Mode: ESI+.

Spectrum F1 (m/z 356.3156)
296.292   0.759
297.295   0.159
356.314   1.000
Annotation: Composition C21H42NO3+; not identified further. A better scan would help confirm this. tR 1154 s.

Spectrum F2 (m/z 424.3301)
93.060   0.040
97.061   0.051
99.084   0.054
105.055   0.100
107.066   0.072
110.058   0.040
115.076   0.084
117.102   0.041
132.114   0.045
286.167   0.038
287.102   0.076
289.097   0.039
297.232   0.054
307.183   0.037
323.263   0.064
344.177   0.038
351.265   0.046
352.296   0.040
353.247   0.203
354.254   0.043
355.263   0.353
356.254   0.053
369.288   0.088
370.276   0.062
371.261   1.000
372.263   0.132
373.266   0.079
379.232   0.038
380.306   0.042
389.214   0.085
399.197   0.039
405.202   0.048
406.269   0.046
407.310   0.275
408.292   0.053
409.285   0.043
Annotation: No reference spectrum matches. No formula scored well. Low-mass fragments fit 115.076 C6H11O2+, 105.055 C4H9O3+. tR 1155 s.

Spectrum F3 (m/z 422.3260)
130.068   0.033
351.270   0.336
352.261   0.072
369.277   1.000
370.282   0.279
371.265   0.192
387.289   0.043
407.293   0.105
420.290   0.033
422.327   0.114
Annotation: Tentative composition C25H44NO4+. tR 1160 s.

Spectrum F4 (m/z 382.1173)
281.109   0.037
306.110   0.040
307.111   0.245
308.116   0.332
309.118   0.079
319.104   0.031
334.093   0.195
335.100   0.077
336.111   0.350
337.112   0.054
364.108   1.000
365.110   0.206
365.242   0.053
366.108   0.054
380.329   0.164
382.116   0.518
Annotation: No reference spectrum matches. Formula candidates: C19H20F3NO2P+ (score 0.37, explains 76%). Losses from the precursor: CH2O2 to 336.111, C2H2O3 to 308.116. tR 1164 s.

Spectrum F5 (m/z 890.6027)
137.055   0.061
259.099   0.080
276.189   0.104 [C21H24+•]
299.113   0.065 [C14H19O7+]
355.274   0.368
356.271   0.384 [C24H36O2+•]
357.279   0.153 [C24H37O2+]
370.087   0.065
373.267   0.136
389.089   0.069
401.277   0.130
402.276   0.096
403.277   0.114
413.247   0.117 [C29H33O2+]
439.269   0.065 [C24H39O7+]
440.292   0.072
446.163   0.061 [C26H24NO6+]
454.313   0.664 [C32H40NO+]
455.312   1.000
456.185   0.126 [C21H30NO10+]
456.316   0.304
457.206   0.129 [C22H33O10+]
457.343   0.062
458.310   0.081 [C24H44NO7+]
459.272   0.252 [C27H39O6+]
460.254   0.064 [C22H38NO9+]
474.224   0.072
476.351   0.062 [C32H46NO2+]
482.309   0.069
484.352   0.061 [C23H50NO9+]
489.326   0.074
502.229   0.109 [C23H36NO11+]
508.446   0.062
524.377   0.062
547.179   0.065
577.241   0.064
Annotation: C50H84NO12+; most likely C25H40O6 as [2M+NH4]+. No structure assigned. This ion alone may not settle the call. tR 1170 s.

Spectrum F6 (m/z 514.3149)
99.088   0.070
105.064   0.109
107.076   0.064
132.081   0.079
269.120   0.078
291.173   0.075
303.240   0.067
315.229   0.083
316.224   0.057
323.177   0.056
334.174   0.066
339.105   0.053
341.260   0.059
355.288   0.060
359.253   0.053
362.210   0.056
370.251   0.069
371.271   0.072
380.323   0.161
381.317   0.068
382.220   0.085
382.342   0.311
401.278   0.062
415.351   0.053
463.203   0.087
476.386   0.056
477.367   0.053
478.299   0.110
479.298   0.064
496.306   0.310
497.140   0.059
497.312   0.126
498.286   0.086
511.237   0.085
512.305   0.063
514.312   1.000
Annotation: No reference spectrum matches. No formula scored well. Losses from the precursor: H2O to 496.306. Low-mass fragments fit 132.081 C9H10N+. tR 1171 s.

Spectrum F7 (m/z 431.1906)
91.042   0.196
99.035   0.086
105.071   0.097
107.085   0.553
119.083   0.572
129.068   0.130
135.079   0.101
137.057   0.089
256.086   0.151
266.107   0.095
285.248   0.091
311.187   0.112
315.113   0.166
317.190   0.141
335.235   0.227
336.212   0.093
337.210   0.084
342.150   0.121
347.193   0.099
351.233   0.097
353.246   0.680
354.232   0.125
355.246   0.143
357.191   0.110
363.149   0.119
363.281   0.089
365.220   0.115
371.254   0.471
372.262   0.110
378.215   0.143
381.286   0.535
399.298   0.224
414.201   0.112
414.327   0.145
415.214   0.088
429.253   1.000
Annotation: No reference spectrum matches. No formula scored well. Losses from the precursor: C2H2O3 to 357.191, C12H20O10 to 107.085. Low-mass fragments fit 105.071 C8H9+. tR 1172 s.

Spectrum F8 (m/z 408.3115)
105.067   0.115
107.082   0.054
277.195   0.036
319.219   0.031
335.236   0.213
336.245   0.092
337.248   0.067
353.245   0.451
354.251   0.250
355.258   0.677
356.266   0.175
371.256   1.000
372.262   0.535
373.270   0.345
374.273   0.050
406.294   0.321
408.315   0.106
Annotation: C24H42NO4+; most likely C24H38O4 as [M+NH4]+. No structure assigned. Some main peaks are unassigned, so the spectrum may be mixed. tR 1173 s.

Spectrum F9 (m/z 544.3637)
105.067   0.043
107.084   0.031
119.082   0.031
337.251   0.042 [C24H33O+]
355.262   1.000 [C24H35O2+]
356.265   0.255
357.268   0.033
373.274   0.548 [C24H37O3+]
374.277   0.141
Annotation: C32H50NO6+; most likely C32H46O6 as [M+NH4]+. No structure assigned. Likely class: Steroids and steroid derivatives. tR 1176 s.

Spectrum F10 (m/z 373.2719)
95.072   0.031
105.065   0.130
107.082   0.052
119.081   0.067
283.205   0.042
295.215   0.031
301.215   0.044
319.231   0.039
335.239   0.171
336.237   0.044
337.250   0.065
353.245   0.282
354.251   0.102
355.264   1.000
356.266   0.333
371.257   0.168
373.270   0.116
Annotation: Tentative composition C19H37N2O5+. tR 1178 s.

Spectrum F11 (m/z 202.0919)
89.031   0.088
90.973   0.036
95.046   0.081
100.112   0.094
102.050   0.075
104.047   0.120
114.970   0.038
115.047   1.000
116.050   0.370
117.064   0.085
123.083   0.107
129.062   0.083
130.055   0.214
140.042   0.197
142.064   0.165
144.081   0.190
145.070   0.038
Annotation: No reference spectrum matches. No formula scored well. tR 1180 s.

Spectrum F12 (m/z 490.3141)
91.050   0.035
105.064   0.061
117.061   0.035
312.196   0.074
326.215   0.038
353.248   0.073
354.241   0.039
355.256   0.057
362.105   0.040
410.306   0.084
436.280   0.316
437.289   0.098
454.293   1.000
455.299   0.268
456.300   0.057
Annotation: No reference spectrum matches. No formula scored well. Losses from the precursor: 2 H2O to 454.293, 3 H2O to 436.280. tR 1182 s.

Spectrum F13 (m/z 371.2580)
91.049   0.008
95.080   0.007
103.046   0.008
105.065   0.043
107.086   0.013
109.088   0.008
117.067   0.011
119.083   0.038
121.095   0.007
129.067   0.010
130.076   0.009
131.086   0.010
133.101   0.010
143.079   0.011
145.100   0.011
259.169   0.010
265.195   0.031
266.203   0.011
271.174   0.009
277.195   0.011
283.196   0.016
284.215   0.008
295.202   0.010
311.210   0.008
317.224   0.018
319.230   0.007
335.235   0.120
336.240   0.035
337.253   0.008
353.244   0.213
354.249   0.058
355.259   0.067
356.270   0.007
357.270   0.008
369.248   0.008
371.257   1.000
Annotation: Composition C24H35O3+; not identified further. tR 1195 s.

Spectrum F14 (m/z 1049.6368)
335.235   0.064
353.248   0.171 [C24H33O2+]
354.247   0.046
355.268   0.037
371.256   1.000 [C24H35O3+]
372.262   0.227
373.264   0.074
389.266   0.125
390.272   0.046
525.318   0.038
Annotation: C64H89O12+; most likely C32H44O6 as [2M+H]+. No structure assigned. This ion alone may not settle the call. tR 1196 s.

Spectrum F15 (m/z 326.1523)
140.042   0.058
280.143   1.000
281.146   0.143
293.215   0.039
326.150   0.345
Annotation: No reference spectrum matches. Formula candidates: C18H20N3O3+ (score 0.35, explains 38%). tR 1199 s.

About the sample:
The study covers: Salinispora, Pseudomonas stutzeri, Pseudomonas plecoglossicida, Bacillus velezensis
Acquired on: micrOTOF-Q II
Preparation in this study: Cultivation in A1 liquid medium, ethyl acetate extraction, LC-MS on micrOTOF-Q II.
Run details: medium: A1 liquid medium; material: culture extract; extract: ethyl acetate
Project: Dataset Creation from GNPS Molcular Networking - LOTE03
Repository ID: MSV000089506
